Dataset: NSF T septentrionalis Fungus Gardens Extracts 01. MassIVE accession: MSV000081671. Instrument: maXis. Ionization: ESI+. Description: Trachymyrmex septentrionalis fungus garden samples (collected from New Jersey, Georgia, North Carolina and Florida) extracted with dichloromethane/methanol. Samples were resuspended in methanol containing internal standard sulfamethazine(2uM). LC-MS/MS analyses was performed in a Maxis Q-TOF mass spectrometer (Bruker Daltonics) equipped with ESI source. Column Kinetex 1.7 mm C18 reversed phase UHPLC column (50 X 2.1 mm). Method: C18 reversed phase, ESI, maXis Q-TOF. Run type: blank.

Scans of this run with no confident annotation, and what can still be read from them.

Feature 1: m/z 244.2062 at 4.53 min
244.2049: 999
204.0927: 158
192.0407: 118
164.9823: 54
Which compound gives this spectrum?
Best ion formula, uncertain: C17H26N+. This scan alone may not settle the call.

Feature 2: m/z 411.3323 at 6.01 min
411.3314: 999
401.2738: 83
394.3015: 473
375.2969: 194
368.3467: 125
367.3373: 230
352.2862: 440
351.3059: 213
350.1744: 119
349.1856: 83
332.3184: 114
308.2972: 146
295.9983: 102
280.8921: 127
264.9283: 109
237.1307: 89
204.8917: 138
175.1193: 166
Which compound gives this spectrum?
Best ion formula, uncertain: C22H43N4O3+. This scan alone may not settle the call.

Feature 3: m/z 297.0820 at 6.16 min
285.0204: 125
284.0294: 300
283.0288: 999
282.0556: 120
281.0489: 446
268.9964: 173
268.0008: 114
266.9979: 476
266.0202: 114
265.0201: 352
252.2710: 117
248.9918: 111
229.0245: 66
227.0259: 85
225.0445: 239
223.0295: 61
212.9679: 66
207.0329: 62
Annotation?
Reads as siloxane background ion. This scan alone may not settle the call.
